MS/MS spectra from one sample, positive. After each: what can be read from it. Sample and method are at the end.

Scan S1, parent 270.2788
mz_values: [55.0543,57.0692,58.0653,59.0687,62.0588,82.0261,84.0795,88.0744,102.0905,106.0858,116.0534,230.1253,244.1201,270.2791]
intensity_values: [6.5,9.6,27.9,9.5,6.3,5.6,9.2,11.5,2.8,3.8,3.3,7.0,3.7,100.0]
Best ion formula, uncertain: C17H36NO+. Retention time: 443 s.

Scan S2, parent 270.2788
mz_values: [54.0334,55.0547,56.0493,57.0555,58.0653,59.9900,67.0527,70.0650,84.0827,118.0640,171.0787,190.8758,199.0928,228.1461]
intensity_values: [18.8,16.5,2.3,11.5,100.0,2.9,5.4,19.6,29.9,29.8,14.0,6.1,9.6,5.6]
ion: ["C3H4N+","C4H7+",null,null,"C3H8N+",null,null,"C4H8N+",null,null,null,null,null,null]
Best ion formula, uncertain: C17H36NO+. Retention time: 444 s.

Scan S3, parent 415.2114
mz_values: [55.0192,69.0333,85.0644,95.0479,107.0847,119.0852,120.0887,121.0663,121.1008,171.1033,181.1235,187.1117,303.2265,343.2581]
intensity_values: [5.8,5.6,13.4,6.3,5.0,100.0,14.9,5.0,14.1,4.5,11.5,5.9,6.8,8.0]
ion: [null,"C4H5O+","C5H9O+",null,"C8H11+","C9H11+",null,null,"C9H13+",null,null,"C13H15O+",null,null]
[M+H]+ of C24H30O6; a weak lead is Austinoneol, C=C1C2(C)CC3=C(C)C4(C=CC(=O)OC4(C)C)CCC3(C)C1(C(=O)OC)C(=O)C2O or something close to it. Retention time: 438 s.
Structure candidates for C24H30O6 [M+H]+, most likely first: Austinoneol, C=C1C2(C)CC3=C(C)C4(C=CC(=O)OC4(C)C)CCC3(C)C1(C(=O)OC)C(=O)C2O, p=0.43; Dimethyldibenzylidene sorbitol, Cc1ccc(C2OC3COC(c4ccc(C)c(C)c4)OC3C(C(O)CO)O2)cc1C, p=0.05; CCc1ccc(C2OC3COC(c4ccc(CC)cc4)OC3C(C(O)CO)O2)cc1, p=0.03; something else, p=0.49

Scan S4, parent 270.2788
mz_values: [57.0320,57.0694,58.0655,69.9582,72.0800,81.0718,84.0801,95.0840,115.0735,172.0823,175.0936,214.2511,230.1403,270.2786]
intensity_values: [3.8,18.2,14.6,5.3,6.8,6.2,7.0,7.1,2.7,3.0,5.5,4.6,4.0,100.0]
ion: [null,"C4H9+","C3H8N+",null,"C4H10N+ loss of C13H26O",null,"C5H10N+ loss of C12H26O",null,null,null,null,null,null,"C17H36NO+ precursor"]
Best ion formula, uncertain: C17H36NO+. Retention time: 441 s.

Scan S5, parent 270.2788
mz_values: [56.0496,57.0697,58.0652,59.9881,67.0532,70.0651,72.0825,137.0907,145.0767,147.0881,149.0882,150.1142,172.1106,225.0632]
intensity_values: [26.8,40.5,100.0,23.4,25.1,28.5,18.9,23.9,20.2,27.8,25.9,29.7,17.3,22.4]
Ion C17H36NO+, likely [M+H]+ of C17H35NO; structure open. Some main peaks are unassigned, so the spectrum may be mixed. Retention time: 443 s.

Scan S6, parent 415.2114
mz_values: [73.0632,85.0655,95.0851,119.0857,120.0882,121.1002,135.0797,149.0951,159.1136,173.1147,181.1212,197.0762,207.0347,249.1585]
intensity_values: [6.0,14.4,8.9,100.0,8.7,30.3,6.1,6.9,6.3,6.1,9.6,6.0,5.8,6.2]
ion: [null,"C5H9O+","C7H11+","C9H11+",null,"C9H13+","C9H11O+","C10H13O+",null,null,"C11H17O2+",null,null,null]
Ion C24H31O6+, likely [M+H]+ of C24H30O6; structure open. Retention time: 437 s.

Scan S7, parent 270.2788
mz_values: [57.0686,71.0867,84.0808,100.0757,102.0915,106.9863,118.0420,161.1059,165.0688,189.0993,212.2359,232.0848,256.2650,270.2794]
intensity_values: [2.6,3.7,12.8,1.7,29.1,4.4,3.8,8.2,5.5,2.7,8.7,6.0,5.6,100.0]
Ion C17H36NO+, likely [M+H]+ of C17H35NO; structure open. Retention time: 444 s.

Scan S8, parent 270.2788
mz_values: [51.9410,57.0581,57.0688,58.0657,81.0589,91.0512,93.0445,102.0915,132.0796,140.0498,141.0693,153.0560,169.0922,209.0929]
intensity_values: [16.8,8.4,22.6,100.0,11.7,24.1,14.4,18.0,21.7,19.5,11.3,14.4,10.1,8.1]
Best ion formula, uncertain: C17H36NO+. A better scan would help confirm this. Retention time: 441 s.

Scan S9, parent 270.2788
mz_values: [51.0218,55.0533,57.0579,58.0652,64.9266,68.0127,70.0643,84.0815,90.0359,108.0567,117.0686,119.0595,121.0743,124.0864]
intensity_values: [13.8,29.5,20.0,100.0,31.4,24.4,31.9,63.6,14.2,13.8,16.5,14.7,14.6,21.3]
ion: [null,"C4H7+",null,"C3H8N+",null,null,"C4H8N+","C5H10N+ loss of C12H26O",null,null,null,null,null,null]
Best ion formula, uncertain: C17H36NO+. Retention time: 440 s.

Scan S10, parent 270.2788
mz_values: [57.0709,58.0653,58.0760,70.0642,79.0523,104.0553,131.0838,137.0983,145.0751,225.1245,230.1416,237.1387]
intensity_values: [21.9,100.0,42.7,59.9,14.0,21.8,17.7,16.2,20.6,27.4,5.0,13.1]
Best ion formula, uncertain: C17H36NO+. Retention time: 441 s.

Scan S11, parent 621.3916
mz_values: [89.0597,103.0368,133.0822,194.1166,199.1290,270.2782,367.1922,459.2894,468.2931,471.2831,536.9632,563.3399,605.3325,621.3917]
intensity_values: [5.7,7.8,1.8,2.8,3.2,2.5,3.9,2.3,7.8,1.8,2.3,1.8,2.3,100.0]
Fragments with one fitting formula: 89.0597 C4H9O2+. No formula scored well. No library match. Retention time: 439 s.

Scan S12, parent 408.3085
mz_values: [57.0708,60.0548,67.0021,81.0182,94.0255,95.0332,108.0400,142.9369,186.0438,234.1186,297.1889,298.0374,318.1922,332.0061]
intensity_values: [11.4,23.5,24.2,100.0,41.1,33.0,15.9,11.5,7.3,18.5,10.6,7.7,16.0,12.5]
Tentative formulas, best first: C24H42NO4+ (score 0.16, explains 37%). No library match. Retention time: 440 s.

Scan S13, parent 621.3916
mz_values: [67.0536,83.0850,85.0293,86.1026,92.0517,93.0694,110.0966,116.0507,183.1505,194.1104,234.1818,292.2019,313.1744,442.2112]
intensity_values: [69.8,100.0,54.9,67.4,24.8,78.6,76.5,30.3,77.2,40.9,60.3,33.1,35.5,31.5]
Fragments with one fitting formula: 110.0966 C7H12N+, 93.0694 C7H9+, 83.0850 C6H11+, 67.0536 C5H7+. No formula scored well. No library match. Retention time: 439 s.

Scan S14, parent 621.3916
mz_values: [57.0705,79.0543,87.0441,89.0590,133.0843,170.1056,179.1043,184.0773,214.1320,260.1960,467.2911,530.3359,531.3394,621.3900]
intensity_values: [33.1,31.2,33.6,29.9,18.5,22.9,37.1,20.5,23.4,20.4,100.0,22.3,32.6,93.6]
Fragments with one fitting formula: 89.0590 C4H9O2+, 87.0441 C4H7O2+, 79.0543 C6H7+, 57.0705 C4H9+. No formula scored well. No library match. Retention time: 439 s.

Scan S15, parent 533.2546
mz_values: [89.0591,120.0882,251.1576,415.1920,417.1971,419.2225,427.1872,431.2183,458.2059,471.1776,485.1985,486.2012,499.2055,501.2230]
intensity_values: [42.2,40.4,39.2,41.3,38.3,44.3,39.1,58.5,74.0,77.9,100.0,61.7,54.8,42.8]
Best ion formula, uncertain: C33H33N4O3+. A better scan would help confirm this. Retention time: 437 s.

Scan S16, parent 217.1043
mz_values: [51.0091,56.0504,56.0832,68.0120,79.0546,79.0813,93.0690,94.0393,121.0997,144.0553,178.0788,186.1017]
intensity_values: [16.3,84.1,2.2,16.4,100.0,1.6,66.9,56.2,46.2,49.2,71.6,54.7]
Fragments with one fitting formula: 94.0393 C4H4N3+, 93.0690 C7H9+, 79.0546 C6H7+. No formula scored well. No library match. Retention time: 443 s.

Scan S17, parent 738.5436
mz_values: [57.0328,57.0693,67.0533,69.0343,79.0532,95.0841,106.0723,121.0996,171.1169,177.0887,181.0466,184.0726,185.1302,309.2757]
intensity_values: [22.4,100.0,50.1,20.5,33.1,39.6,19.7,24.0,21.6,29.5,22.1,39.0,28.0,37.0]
ion: ["C3H5O+","C4H9+","C5H7+","C4H5O+","C6H7+",null,null,null,"C13H15+",null,null,"C5H15NO4P+",null,null]
Ion C42H77NO7P+, likely [M+H]+ of C42H76NO7P; structure open. Likely class: Glycerophospholipids. A better scan would help confirm this. Retention time: 442 s.

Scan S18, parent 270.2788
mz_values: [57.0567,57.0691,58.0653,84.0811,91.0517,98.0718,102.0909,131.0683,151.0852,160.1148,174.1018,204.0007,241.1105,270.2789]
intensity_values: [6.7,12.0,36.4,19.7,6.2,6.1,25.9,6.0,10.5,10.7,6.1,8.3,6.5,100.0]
ion: [null,"C4H9+","C3H8N+","C5H10N+ loss of C12H26O",null,null,"C5H12NO+ loss of C12H24",null,null,null,null,null,null,"C17H36NO+ precursor"]
Ion C17H36NO+, likely [M+H]+ of C17H35NO; structure open. Retention time: 440 s.

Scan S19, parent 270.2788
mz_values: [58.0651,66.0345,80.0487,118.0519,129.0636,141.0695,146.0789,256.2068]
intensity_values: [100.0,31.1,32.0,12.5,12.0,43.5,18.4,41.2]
Best ion formula, uncertain: C17H36NO+. Retention time: 439 s.

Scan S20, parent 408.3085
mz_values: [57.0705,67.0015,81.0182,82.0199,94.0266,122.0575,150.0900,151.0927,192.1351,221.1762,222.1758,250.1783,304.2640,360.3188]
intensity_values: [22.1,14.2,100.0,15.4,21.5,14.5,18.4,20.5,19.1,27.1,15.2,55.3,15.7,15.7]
Fragments with one fitting formula: 57.0705 C4H9+. No formula scored well. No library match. Retention time: 441 s.

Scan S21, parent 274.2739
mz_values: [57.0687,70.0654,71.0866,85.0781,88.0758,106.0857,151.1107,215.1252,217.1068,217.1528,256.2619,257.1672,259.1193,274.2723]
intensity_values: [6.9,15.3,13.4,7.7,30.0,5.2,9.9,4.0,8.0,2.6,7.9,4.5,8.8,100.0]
Composition C16H36NO2+; not identified further. Retention time: 444 s.

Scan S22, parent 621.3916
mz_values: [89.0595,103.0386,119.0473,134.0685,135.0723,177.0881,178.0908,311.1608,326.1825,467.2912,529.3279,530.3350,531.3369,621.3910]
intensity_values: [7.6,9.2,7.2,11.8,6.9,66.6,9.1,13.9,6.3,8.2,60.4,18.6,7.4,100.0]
Fragments with one fitting formula: 103.0386 C4H7O3+, 89.0595 C4H9O2+. No formula scored well. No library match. Retention time: 442 s.

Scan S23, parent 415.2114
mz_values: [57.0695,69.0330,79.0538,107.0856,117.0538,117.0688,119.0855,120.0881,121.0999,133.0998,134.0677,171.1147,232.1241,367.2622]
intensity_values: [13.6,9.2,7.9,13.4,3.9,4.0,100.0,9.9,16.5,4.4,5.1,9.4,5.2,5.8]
ion: ["C4H9+","C4H5O+","C6H7+","C8H11+",null,"C9H9+","C9H11+",null,null,null,null,null,null,null]
Best ion formula, uncertain: C24H31O6+. Retention time: 437 s.

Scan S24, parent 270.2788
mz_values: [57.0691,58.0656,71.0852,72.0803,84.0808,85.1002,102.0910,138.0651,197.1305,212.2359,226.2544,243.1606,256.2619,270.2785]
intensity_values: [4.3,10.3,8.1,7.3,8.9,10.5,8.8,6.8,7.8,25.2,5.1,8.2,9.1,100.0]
ion: ["C4H9+","C3H8N+","C5H11+ loss of C12H25NO","C4H10N+ loss of C13H26O","C5H10N+ loss of C12H26O","C6H13+ loss of C11H23NO","C5H12NO+ loss of C12H24",null,null,"C14H30N+ loss of C3H6O",null,null,"C16H34NO+ loss of CH2","C17H36NO+ precursor"]
Ion C17H36NO+, likely [M+H]+ of C17H35NO; structure open. Retention time: 438 s.

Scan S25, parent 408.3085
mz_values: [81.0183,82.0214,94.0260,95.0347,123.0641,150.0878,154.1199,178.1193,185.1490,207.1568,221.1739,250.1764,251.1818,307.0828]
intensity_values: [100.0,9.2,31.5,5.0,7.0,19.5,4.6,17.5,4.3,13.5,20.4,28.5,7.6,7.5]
Tentative formulas, best first: C24H42NO4+ (score 0.38, explains 46%); C22H43NNaO4+ (score 0.08, explains 63%). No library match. Retention time: 440 s.

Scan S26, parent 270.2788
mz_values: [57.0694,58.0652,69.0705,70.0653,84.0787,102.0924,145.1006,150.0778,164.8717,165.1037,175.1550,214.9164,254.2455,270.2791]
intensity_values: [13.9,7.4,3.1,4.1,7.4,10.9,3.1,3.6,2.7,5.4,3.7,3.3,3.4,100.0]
Best ion formula, uncertain: C17H36NO+. Retention time: 439 s.

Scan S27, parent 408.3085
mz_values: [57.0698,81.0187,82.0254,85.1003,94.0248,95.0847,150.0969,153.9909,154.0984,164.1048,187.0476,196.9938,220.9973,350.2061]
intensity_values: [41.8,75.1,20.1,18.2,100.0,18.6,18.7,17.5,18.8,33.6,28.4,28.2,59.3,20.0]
Fragments with one fitting formula: 95.0847 C7H11+, 85.1003 C6H13+, 57.0698 C4H9+. No formula scored well. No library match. Retention time: 442 s.

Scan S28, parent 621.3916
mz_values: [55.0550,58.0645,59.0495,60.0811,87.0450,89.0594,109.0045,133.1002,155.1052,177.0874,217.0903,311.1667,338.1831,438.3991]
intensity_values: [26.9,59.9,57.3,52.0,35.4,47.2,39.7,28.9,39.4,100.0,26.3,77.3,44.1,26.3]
Fragments with one fitting formula: 89.0594 C4H9O2+, 60.0811 C3H10N+, 59.0495 C3H7O+, 58.0645 C3H8N+, 55.0550 C4H7+. No formula scored well. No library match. Retention time: 444 s.

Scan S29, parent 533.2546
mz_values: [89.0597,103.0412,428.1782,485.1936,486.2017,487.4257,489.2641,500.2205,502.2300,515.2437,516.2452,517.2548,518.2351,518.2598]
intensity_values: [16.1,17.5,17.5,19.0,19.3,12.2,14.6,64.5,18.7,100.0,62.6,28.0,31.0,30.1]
Best ion formula, uncertain: C33H33N4O3+. Retention time: 437 s.

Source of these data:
Organism: Tunicata
Acquired on: 6545 Q-TOF LC/MS
Preparation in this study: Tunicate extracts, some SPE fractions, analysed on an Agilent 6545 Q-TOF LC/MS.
Method: Agilent 6545 Q-TOF LC/MS
Material: tunicate
Title: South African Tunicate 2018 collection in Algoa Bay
